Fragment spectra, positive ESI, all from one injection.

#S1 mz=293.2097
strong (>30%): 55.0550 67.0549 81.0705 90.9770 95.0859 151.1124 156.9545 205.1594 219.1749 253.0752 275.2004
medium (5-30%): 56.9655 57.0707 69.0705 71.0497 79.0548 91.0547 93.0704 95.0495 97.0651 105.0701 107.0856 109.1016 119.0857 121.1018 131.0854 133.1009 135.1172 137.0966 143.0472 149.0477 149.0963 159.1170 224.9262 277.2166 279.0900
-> Losses from the precursor: H2O to 275.2004. By mass alone: 159.1170 C12H15+, 149.0963 C10H13O+, 137.0966 C9H13O+, 135.1172 C10H15+, 133.1009 C10H13+, 131.0854 C10H11+, 121.1018 C9H13+, 119.0857 C9H11+, 109.1016 C8H13+, 107.0856 C8H11+, 105.0701 C8H9+, 97.0651 C6H9O+, 95.0859 C7H11+, 95.0495 C6H7O+, 93.0704 C7H9+, 91.0547 C7H7+, 81.0705 C6H9+, 79.0548 C6H7+, 71.0497 C4H7O+, 69.0705 C5H9+, 67.0549 C5H7+, 57.0707 C4H9+, 55.0550 C4H7+. Possible markers: 91.0547 (benzyl or tropylium). No formula scored well. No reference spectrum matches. tR 452 s. Collision energy 40.

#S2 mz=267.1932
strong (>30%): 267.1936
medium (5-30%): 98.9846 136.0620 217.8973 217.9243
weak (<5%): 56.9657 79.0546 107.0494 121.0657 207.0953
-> By mass alone: 136.0620 C5H6N5+. Possible markers: 136.0620 (protonated adenine). No formula scored well. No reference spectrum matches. The spectrum may be mixed. tR 453 s. Collision energy 40.

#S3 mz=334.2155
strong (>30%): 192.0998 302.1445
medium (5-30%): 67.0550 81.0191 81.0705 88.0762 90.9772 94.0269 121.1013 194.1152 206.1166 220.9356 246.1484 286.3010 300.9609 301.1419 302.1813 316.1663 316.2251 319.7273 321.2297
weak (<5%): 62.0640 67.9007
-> By mass alone: 121.1013 C9H13+, 88.0762 C4H10NO+, 81.0705 C6H9+, 67.0550 C5H7+. No formula scored well. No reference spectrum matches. The spectrum may be mixed. tR 452 s. Collision energy 40.

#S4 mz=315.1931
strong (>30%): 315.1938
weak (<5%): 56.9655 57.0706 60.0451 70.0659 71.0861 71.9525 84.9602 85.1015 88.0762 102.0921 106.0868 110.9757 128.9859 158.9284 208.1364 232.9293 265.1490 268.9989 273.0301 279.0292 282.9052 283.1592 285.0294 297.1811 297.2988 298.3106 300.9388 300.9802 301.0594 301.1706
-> By mass alone: 106.0868 C4H12NO2+, 102.0921 C5H12NO+, 88.0762 C4H10NO+, 85.1015 C6H13+, 71.0861 C5H11+, 70.0659 C4H8N+, 60.0451 C2H6NO+, 57.0706 C4H9+. Possible markers: 70.0659 (proline immonium). No formula scored well. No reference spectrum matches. tR 452 s. Collision energy 40.

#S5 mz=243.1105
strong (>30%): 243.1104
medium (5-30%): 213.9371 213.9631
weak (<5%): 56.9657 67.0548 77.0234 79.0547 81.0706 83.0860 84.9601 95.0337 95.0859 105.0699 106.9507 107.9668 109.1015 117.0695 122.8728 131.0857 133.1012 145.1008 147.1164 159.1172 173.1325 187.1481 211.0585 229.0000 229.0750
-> Ion formula C12H16N2NaO2+; adduct and structure open. This ion alone may not settle the call. tR 453 s. Collision energy 40.

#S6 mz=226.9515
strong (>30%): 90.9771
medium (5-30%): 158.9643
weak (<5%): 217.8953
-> Reads as salt cluster ion (C3HO4F3Na3+). A better scan would help confirm this. Estimated probability 0.95. tR 453 s. Collision energy 40.

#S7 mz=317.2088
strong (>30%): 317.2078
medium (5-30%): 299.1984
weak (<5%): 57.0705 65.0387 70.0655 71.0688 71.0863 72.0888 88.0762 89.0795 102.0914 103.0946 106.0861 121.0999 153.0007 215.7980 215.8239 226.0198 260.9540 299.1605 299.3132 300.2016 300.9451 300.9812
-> Losses from the precursor: H2O to 299.1984. By mass alone: 106.0861 C4H12NO2+, 88.0762 C4H10NO+, 70.0655 C4H8N+, 57.0705 C4H9+. No formula scored well. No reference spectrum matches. tR 452 s. Collision energy 40.

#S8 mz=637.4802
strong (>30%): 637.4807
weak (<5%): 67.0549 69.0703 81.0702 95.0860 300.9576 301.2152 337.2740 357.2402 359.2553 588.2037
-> Ion formula probably C39H66NaO5+. Estimated probability 0.51. tR 452 s. Collision energy 40.
Peak formulas, by exact mass: 637.4807 = C39H66NaO5+ (precursor); 359.2553 = C21H36NaO3+; 357.2402 = C21H34NaO3+; 337.2740 = C21H37O3+; 301.2152 = C18H30NaO2+; 95.0860 = C7H11+; 81.0702 = C6H9+; 69.0703 = C5H9+; 67.0549 = C5H7+

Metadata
Sample origin: Triticum aestivum
Instrument: Thermo Q Exactive HF-X Orbitrap
Sample metadata: extract: 80% methanol; strain: Zhengmai 7698; method: positive polarity, C18; material: grain; cultivar: ZM7698; chromatography: Reversed phase; Thermo Hypersil GOLD C18 (100 x 2.1mm, 1.9um)
Dataset: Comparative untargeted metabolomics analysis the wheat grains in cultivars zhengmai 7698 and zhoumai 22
